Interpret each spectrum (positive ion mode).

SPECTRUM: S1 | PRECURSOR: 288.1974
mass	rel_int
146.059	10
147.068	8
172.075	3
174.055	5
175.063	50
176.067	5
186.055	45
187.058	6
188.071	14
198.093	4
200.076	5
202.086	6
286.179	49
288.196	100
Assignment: Likely calcium adduct ion: CaC17H30N+. Retention time: 8.4 min.

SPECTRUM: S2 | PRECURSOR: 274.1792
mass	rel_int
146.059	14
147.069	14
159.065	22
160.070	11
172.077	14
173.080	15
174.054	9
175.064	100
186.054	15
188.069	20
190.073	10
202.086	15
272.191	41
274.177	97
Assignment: Ion formula probably C17H24NO2+. This scan alone may not settle the call. Retention time: 8.2 min.
Peaks:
146.059: C9H8NO+
172.077: C11H10NO+
174.054: C10H8NO2+
188.069: C11H10NO2+ loss of C6H14
202.086: C12H12NO2+ loss of C5H12
274.177: C17H24NO2+ precursor

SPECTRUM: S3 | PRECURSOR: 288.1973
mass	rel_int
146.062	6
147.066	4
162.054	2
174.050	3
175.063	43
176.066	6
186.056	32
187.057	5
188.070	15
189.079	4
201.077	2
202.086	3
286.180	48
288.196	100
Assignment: Likely calcium adduct ion: CaC17H30N+. Retention time: 8.3 min.

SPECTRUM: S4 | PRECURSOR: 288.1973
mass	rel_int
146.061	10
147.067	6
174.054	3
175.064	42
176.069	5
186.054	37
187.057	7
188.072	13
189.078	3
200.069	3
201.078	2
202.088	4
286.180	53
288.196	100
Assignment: Likely calcium adduct ion: CaC17H30N+. Retention time: 8.3 min.

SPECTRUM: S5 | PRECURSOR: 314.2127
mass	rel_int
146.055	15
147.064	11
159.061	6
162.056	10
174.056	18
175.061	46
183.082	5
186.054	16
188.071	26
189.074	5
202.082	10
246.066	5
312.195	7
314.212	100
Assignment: Reads as metal adduct ion. Retention time: 8.4 min.

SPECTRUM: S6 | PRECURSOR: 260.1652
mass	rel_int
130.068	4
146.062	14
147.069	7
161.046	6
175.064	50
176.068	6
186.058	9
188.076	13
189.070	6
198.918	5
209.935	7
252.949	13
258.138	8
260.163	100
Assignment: [M+H]+ of C16H21NO2; best candidate, uncertain: 2-heptyl-3-hydroxy-4(1H)-Quinolone, CCCCCCCc1nc2ccccc2c(O)c1O. Retention time: 8.7 min.

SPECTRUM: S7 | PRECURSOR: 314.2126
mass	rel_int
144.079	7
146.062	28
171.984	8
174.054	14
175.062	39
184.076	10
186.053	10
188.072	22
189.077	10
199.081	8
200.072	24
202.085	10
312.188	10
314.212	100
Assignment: C20H28NO2+; most likely C20H27NO2 as [M+H]+. No structure assigned. Class: Quinolines and derivatives. Retention time: 8.4 min.
Peaks:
174.054: C10H8NO2+
184.076: C12H10NO+
186.053: C11H8NO2+
188.072: C11H10NO2+
200.072: C12H10NO2+
202.085: C12H12NO2+
314.212: C20H28NO2+ precursor
Chance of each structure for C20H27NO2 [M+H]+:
1-hydroxy-2-[(Z)-undec-4-enyl]quinolin-4-one, CCCCCCC=CCCCc1cc(=O)c2ccccc2n1O (0.15)
not listed (0.85)

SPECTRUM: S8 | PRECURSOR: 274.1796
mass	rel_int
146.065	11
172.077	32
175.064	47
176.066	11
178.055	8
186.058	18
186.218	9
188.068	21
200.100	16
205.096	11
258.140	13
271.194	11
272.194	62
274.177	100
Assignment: Ion formula probably C17H24NO2+. This scan alone may not settle the call. Retention time: 8.3 min.

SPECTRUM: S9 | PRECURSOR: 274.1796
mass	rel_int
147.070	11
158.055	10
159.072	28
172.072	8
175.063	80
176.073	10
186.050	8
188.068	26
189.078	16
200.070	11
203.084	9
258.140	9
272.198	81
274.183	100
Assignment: Ion formula probably C17H24NO2+. This scan alone may not settle the call. Retention time: 8.4 min.

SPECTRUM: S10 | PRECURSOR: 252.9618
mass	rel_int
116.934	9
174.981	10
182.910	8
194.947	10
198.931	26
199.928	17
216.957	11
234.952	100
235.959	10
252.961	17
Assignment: Reads as inorganic or metal-containing ion. This scan alone may not settle the call. Retention time: 10.0 min.

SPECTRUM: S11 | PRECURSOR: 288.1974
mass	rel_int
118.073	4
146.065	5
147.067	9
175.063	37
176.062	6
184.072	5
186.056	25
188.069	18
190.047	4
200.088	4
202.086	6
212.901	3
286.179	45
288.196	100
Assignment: Likely calcium adduct ion: CaC17H30N+. Retention time: 8.6 min.

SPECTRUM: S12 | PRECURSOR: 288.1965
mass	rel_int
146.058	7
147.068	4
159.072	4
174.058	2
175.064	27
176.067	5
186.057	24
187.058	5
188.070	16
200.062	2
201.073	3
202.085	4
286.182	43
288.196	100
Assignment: Ion formula C18H26NO2+; adduct and structure open. Retention time: 8.5 min.

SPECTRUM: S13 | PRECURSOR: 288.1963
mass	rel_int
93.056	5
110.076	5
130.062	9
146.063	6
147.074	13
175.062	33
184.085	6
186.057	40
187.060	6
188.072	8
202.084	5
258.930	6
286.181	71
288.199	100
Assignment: Ion formula probably C18H26NO2+. This scan alone may not settle the call. Retention time: 8.6 min.

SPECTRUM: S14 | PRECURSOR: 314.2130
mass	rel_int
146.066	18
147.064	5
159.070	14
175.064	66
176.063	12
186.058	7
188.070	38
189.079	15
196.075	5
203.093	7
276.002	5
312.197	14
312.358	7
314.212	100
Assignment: Likely calcium adduct ion: CaC17H33NNa+. Retention time: 8.3 min.

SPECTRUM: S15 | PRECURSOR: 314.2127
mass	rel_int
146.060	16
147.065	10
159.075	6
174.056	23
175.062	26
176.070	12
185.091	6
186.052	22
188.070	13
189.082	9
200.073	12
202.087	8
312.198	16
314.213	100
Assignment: Reads as metal adduct ion. Retention time: 8.4 min.

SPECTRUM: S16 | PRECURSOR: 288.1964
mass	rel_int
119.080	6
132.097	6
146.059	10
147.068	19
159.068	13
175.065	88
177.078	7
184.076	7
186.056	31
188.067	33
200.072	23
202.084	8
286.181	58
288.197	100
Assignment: Ion formula C18H26NO2+; adduct and structure open. Retention time: 8.6 min.

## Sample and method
Organism or sample type: Pseudomonas aeruginosa
Acquired on: microTOF LC
Preparation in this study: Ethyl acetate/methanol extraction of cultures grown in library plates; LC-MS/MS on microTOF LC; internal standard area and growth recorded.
Extract: ethyl acetate/methanol
Strain: PA14
Genotype: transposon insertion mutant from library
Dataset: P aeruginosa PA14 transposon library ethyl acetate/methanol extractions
